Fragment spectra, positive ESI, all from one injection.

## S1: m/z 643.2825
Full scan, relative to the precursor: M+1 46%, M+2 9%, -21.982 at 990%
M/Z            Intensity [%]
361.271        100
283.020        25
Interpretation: Likely the lipid LPI 20:4 (C29H49O12P, [M+Na]+). Another ion of the same compound would help confirm this. Elutes at 3.7 min.

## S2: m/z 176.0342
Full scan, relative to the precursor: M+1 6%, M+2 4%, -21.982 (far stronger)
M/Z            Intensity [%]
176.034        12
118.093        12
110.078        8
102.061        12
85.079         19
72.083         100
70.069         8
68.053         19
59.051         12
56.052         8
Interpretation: Tentatively 2-(Dimethylamino)ethanesulfonic acid, CN(C)CCS(=O)(=O)O (C4H11NO3S, [M+Na]+). Class: Organic sulfonic acids and derivatives. Another ion of the same compound would help confirm this. Elutes at 3.7 min.
Peak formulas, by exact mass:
  72.083: C4H10N+
  59.051: C3H7O+

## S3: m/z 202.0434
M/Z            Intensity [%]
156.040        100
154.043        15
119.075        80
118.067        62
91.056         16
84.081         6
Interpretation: Ion formula C9H11ClNO2+; adduct and structure open. What was isolated is the M+2 isotope of that ion. Elutes at 3.7 min.

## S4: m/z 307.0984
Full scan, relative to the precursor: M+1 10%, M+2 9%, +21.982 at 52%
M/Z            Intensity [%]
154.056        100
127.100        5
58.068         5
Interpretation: Tentatively 2-(Dimethylamino)ethanesulfonic acid, CN(C)CCS(=O)(=O)O (C4H11NO3S, [2M+H]+). Class: Organic sulfonic acids and derivatives. Another ion of the same compound would help confirm this. Elutes at 3.7 min.
Peak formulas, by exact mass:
  154.056: C4H12NO3S+

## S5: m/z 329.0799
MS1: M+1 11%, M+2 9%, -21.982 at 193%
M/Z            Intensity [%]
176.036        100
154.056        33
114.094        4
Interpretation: Tentatively 2-(Dimethylamino)ethanesulfonic acid, CN(C)CCS(=O)(=O)O (C4H11NO3S, [2M+Na]+). Class: Organic sulfonic acids and derivatives. Another ion of the same compound would help confirm this. Elutes at 3.7 min.
Peak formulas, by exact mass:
  176.036: C4H11NNaO3S+
  154.056: C4H12NO3S+

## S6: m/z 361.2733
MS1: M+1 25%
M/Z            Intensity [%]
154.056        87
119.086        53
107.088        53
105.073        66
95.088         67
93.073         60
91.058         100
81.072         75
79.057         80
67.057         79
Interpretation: Ion formula probably C23H37O3+. Possibly formed in the source. Much of the strong signal is not assigned to this ion. Elutes at 3.7 min.

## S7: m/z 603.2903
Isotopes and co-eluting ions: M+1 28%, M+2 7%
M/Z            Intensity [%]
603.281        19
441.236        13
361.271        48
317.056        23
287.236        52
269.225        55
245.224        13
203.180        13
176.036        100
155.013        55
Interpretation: Ion formula probably C29H48O11P+. Elutes at 3.7 min.

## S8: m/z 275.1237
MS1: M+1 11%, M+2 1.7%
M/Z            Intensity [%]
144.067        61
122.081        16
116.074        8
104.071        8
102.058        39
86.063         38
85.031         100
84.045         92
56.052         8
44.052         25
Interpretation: Small ions: 122.081 C4H12NO3+, 104.071 C4H10NO2+, 84.045 C4H6NO+. Possible markers: 84.045 (glutamate or glutamine fragment). Elutes at 3.7 min.

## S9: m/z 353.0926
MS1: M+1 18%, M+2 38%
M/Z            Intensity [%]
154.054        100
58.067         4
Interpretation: Tentative formulas, best first: C13H22ClN2O5S+ (85% of fragment height). Elutes at 3.7 min.

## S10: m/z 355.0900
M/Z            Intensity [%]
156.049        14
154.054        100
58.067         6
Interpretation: Small ions: 58.067 C3H8N+. Tentative formulas, best first: C16H14F3N2O4+ (100% of fragment height). Elutes at 3.7 min.

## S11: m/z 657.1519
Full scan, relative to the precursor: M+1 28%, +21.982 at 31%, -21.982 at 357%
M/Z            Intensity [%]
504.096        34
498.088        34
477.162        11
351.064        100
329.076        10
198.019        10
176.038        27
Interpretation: Unknown. Elutes at 3.7 min.

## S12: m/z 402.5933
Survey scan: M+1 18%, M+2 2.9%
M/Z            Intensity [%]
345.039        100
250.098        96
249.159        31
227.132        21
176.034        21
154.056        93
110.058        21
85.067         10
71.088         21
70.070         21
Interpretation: Small ions: 71.088 C5H11+. Elutes at 3.7 min.

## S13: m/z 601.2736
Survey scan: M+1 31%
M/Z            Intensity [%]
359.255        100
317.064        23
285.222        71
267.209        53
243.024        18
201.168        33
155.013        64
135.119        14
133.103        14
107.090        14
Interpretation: Ion formula probably C29H46O11P+. Elutes at 3.7 min.
Peak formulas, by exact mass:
  285.222: C20H29O+
  267.209: C13H32O3P+
  135.119: C10H15+
  133.103: C10H13+

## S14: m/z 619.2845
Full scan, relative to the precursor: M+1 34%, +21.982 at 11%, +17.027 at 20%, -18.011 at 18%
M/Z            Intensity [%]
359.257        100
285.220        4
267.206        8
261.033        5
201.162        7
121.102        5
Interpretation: Likely the lipid LPI 20:5 (C29H47O12P, [M+H]+). Elutes at 3.7 min.
Peak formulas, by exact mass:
  359.257: C23H35O3+
  121.102: C9H13+

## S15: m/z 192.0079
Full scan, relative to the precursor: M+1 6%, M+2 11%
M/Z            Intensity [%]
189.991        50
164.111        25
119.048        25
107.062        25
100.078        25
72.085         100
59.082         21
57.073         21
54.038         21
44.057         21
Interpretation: Ion formula C4H11KNO3S+; adduct and structure open. Another ion of the same compound would help confirm this. Much of the strong signal is not assigned to this ion. Elutes at 3.7 min.

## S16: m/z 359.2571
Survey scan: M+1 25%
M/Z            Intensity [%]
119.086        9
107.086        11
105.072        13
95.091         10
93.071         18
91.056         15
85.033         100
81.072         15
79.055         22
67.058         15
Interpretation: Ion formula C23H35O3+; adduct and structure open. Much of the strong signal is not assigned to this ion. Elutes at 3.7 min.

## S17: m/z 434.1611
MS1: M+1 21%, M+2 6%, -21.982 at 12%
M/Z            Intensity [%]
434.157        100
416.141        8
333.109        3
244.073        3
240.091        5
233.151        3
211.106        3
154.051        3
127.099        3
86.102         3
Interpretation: Unknown. Elutes at 3.7 min.

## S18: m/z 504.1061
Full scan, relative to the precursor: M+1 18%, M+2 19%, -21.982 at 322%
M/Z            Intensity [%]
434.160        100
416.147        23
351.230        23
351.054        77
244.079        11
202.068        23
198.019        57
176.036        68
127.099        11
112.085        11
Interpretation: Tentative formulas, best first: C24H24N3NaO4PS+ (74% of fragment height). Elutes at 3.7 min.

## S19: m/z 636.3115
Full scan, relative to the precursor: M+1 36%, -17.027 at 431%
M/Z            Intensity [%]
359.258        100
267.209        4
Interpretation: Likely the lipid LPI 20:5 (C29H47O12P, [M+NH4]+). Elutes at 3.7 min.
Peak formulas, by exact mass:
  359.258: C23H35O3+
  267.209: C13H32O3P+

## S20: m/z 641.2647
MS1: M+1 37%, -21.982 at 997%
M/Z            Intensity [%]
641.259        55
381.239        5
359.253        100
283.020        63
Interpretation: Tentative formulas, best first: C38H38N2NaO6+ (94% of fragment height). Elutes at 3.7 min.

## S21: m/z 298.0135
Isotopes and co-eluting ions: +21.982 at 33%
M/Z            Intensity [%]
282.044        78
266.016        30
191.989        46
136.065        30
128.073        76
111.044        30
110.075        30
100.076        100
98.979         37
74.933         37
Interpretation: Unassigned. Elutes at 3.7 min.

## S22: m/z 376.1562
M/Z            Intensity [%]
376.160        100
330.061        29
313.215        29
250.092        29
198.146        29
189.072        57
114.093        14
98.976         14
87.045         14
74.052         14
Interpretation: Small ions: 87.045 C4H7O2+. Elutes at 3.7 min.

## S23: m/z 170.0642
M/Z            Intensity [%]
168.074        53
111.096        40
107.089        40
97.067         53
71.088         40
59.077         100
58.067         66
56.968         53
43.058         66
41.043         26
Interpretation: Small ions: 58.067 C3H8N+. Elutes at 3.7 min.

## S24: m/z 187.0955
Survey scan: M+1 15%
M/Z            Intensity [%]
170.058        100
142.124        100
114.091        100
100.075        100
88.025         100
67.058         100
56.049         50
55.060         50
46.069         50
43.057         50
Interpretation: Ion formula probably C9H15O4+. The call may need more than this one scan. Much of the strong signal is not assigned to this ion. Elutes at 3.7 min.

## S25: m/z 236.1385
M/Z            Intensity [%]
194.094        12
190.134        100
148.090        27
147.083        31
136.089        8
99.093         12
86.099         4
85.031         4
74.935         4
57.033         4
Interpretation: Ion formula probably C12H18N3O2+. Elutes at 3.7 min.
Peak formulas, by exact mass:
  194.094: C9H12N3O2+ loss of C3H6
  190.134: C11H16N3+ loss of CH2O2
  147.083: C10H11O+ loss of C2H7N3O
  99.093: C5H11N2+
  86.099: C5H12N+
  57.033: C3H5O+
Chance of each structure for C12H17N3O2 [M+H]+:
  0.14 1-(4,6-dimethyl-2-pyrimidinyl)-4-piperidinecarboxylic acid, Cc1cc(C)nc(N2CCC(C(=O)O)CC2)n1
  0.86 none of these

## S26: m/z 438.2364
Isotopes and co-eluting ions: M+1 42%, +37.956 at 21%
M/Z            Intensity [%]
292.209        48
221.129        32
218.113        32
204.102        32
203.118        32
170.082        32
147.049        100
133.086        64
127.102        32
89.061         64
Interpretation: Small ions: 89.061 C4H9O2+. Possible markers: 89.061 (polyethylene glycol unit). Elutes at 3.8 min.

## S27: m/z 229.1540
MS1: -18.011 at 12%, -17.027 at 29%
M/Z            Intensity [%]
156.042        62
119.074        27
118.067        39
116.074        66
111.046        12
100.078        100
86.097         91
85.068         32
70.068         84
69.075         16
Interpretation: C11H21N2O3+; most likely C11H20N2O3 as [M+H]+. No structure assigned. Class: Carboxylic acids and derivatives. Elutes at 3.8 min.
Peak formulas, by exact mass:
  118.067: C8H8N+
  111.046: C6H7O2+
  100.078: C5H10NO+
  86.097: C5H12N+
Chance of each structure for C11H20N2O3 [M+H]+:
  0.22 H-Ile-Pro-OH, CCC(C)C(N)C(=O)N1CCCC1C(=O)O
  0.09 Leucylproline, CC(C)CC(N)C(=O)N1CCCC1C(=O)O
  0.69 none of these

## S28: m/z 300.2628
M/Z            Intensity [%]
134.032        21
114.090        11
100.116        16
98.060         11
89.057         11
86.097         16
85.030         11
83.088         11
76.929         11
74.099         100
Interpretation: Small ions: 86.097 C5H12N+, 85.030 C4H5O2+. Possible markers: 86.097 (leucine or isoleucine immonium). Elutes at 3.8 min.

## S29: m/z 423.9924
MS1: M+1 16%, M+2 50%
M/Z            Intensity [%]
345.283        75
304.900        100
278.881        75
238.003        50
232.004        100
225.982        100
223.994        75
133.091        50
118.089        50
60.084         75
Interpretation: Small ions: 118.089 C5H12NO2+. Elutes at 3.8 min.

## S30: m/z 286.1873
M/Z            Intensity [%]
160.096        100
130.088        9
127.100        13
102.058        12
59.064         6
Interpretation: Unknown. Elutes at 3.8 min.

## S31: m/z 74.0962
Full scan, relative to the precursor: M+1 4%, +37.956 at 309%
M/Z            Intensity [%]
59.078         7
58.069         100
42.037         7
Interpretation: Ion formula C4H12N+; adduct and structure open. Much of the strong signal is not assigned to this ion. Elutes at 3.8 min.

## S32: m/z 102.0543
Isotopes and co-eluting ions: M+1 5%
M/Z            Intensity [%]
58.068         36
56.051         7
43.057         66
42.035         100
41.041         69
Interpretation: Ion formula probably C4H8NO2+. Elutes at 3.8 min.

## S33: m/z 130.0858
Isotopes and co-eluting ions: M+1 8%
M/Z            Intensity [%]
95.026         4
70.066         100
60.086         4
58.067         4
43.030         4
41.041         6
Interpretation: Ion formula probably C6H12NO2+. Possibly formed in the source. Elutes at 3.8 min.
Peak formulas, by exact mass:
  70.066: C4H8N+ loss of C2H4O2
  58.067: C3H8N+ loss of C3H4O2

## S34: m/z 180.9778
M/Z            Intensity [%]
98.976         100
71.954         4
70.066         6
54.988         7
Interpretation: Reads as inorganic or metal-containing ion. Elutes at 3.8 min.

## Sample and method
Organism: Haliotis discus hannai
Instrument: ABI Sciex 5600 TripleTOF
Run details: treatment: 31 °C acute heat for 3 hours; acclimation: 30 °C for 62 days; method: positive ion mode, HILIC; material: hepatopancreas; chromatography: HILIC; Acquity UPLC BEH Amide (100 x 2.1mm, 1.7µm); heat exposure: group H exposure to 31°C for 3hours
Project: Metabolomics Adaptation of Juvenile Pacific Abalone Haliotis discus hannai to Heat Stress
